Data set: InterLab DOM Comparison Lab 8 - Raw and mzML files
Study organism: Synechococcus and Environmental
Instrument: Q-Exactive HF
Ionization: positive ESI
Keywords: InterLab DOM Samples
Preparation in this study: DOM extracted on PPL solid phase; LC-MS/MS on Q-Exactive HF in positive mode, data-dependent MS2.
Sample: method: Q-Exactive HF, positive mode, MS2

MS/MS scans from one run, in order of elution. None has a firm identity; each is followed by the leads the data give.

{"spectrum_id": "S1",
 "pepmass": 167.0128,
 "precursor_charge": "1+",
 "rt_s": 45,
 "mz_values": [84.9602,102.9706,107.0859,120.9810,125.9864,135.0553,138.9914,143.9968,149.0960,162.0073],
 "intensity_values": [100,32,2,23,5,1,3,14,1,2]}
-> Likely inorganic or metal-containing ion.

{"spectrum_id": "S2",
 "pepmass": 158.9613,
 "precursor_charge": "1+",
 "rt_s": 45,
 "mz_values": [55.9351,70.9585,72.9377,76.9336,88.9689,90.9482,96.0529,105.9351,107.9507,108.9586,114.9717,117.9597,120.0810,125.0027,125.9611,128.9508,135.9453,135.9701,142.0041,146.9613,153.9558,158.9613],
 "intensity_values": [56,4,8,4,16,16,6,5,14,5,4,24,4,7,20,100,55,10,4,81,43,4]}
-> Likely inorganic or metal-containing ion.

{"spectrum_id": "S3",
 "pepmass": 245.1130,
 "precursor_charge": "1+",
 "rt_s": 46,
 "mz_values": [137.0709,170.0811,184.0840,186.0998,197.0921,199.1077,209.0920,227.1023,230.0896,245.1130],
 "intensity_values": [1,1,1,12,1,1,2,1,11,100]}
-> [M+H]+ of C10H16N2O5, probably Palythine, COC1=C(NCC(=O)O)CC(O)(CO)CC1=N. Likely class: Carboxylic acids and derivatives.
Chance of each structure for C10H16N2O5 [M+H]+: 0.79 Palythine, COC1=C(NCC(=O)O)CC(O)(CO)CC1=N; 0.21 not listed
Peaks: 245.1130 precursor; 230.0896 C9H14N2O5+•; 227.1023 C10H15N2O4+ loss of H2O; 209.0920 C10H13N2O3+ loss of 2 H2O; 199.1077 C9H15N2O3+ loss of CH2O2; 197.0921 C9H13N2O3+ loss of CH4O2; 170.0811 C8H12NO3+ from *C1=C(OC)C(=N)CC(O)(CO)C1; 137.0709 C7H9N2O+

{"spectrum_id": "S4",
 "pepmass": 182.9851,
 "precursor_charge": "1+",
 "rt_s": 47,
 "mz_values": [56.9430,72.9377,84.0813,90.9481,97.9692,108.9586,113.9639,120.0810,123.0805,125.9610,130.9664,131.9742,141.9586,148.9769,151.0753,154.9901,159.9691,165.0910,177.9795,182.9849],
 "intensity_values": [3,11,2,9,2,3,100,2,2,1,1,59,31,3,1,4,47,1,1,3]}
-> Likely inorganic or metal-containing ion.

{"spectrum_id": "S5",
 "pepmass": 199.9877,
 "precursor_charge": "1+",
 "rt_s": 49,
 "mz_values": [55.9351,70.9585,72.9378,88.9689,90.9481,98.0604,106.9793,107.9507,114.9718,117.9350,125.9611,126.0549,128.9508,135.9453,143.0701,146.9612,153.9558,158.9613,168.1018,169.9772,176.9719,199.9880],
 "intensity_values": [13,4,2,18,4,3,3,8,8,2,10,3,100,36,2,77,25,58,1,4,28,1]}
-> Likely inorganic or metal-containing ion.

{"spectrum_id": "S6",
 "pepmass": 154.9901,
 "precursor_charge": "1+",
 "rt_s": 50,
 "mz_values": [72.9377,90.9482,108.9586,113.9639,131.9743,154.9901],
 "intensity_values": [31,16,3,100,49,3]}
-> Likely inorganic or metal-containing ion.

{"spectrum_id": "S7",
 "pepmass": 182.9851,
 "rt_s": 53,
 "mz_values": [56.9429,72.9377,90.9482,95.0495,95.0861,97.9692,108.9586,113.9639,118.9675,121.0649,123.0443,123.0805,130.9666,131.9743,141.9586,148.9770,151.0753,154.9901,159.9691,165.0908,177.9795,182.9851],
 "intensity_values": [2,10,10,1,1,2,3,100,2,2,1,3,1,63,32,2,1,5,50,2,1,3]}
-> Likely inorganic or metal-containing ion.

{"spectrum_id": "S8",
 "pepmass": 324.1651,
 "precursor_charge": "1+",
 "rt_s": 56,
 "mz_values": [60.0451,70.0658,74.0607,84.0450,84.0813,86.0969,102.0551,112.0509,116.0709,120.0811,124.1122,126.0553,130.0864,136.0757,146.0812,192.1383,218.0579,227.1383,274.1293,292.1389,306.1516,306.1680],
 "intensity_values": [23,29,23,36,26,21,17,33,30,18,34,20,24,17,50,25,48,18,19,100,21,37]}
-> Ion formula probably C13H26NO8+.
Chance of each structure for C13H25NO8 [M+H]+: 0.14 COC1CN(CC2OC(OC)C(O)C(O)C2O)CC(CO)O1; 0.06 COC1OC(CCC2NCC(O)C(O)C2O)C(O)C(O)C1O; 0.05 COC1(CCN2CC(O)C(O)C2CO)OC(CO)C(O)C1O; 0.75 not listed
Peaks: 292.1389 C12H22NO7+ loss of CH4O; 274.1293 C12H20NO6+ loss of CH6O2; 192.1383 C12H18NO+; 146.0812 C6H12NO3+; 136.0757 C8H10NO+; 130.0864 C6H12NO2+; 126.0553 C6H8NO2+; 124.1122 C8H14N+; 120.0811 C8H10N+; 116.0709 C5H10NO2+; 102.0551 C4H8NO2+; 86.0969 C5H12N+; 84.0813 C5H10N+; 84.0450 C4H6NO+; 74.0607 C3H8NO+; 70.0658 C4H8N+; 60.0451 C2H6NO+

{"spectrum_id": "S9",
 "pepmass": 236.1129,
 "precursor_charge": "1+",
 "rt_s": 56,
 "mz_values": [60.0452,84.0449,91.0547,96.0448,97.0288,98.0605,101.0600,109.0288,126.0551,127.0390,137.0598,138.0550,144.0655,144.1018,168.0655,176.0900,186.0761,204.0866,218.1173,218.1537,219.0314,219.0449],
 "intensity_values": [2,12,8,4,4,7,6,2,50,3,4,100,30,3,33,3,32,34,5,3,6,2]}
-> [M+H]+ of C9H17NO6; probably Methyl 2-acetamido-2-deoxy-glucopyranoside, COC1OC(CO)C(O)C(O)C1NC(C)=O or a near isomer.
Peaks: 204.0866 C8H14NO5+ loss of CH4O; 186.0761 C8H12NO4+ loss of CH6O2; 168.0655 C8H10NO3+ loss of CH8O3; 144.0655 C6H10NO3+ loss of C3H8O3; 138.0550 C7H8NO2+ loss of C2H10O4; 137.0598 C8H9O2+ loss of CH9NO4; 126.0551 C6H8NO2+; 101.0600 C5H9O2+; 98.0605 C5H8NO+; 97.0288 C5H5O2+; 96.0448 C5H6NO+; 91.0547 C7H7+; 84.0449 C4H6NO+

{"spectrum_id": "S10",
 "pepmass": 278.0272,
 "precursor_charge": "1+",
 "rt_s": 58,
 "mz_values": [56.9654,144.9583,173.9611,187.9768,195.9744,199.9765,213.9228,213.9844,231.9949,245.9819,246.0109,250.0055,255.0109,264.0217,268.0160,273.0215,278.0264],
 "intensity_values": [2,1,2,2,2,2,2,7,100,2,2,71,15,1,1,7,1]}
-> Likely metal adduct ion.

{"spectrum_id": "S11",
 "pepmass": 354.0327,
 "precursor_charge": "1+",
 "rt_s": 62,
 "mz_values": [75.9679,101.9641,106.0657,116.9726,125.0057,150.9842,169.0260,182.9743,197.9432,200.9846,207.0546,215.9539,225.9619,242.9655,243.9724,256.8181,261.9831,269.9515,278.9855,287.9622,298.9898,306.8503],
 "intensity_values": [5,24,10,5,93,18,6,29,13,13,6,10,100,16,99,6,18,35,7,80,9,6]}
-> Likely inorganic or metal-containing ion.

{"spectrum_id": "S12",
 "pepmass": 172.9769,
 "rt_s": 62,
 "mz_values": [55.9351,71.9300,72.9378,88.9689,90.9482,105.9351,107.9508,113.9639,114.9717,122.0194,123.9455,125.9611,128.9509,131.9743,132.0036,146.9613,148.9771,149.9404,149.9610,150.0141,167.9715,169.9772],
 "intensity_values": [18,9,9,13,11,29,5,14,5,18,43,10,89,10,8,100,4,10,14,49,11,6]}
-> Likely inorganic or metal-containing ion.

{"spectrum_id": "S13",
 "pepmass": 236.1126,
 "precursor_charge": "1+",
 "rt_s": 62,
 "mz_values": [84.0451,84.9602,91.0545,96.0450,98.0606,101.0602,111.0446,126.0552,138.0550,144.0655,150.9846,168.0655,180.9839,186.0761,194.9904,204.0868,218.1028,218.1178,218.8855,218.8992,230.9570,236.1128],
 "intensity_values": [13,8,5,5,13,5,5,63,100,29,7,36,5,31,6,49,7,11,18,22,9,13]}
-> [M+H]+ of C9H17NO6; probably Methyl 2-acetamido-2-deoxy-glucopyranoside, COC1OC(CO)C(O)C(O)C1NC(C)=O or a near isomer. Likely class: Organooxygen compounds.
Peaks: 236.1128 precursor; 218.1028 C9H16NO5+ loss of H2O; 204.0868 C8H14NO5+ loss of CH4O; 186.0761 C8H12NO4+ loss of CH6O2; 168.0655 C8H10NO3+ loss of CH8O3; 144.0655 C6H10NO3+ loss of C3H8O3; 138.0550 C7H8NO2+ loss of C2H10O4; 126.0552 C6H8NO2+; 111.0446 C6H7O2+; 101.0602 C5H9O2+; 98.0606 C5H8NO+; 96.0450 C5H6NO+; 91.0545 C7H7+; 84.0451 C4H6NO+

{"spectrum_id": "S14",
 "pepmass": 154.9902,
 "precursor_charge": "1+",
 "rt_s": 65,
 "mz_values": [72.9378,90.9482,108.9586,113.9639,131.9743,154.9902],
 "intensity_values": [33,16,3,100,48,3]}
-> Likely inorganic or metal-containing ion.

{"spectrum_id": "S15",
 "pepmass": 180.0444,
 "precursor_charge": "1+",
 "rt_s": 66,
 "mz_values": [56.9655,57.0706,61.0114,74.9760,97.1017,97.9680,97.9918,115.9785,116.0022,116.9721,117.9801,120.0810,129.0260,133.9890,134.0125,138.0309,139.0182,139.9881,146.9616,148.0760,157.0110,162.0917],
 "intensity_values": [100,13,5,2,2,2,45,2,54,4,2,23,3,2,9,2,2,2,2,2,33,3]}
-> Probably not a sample metabolite as such: calcium adduct ion, CaC6H10N3O+.
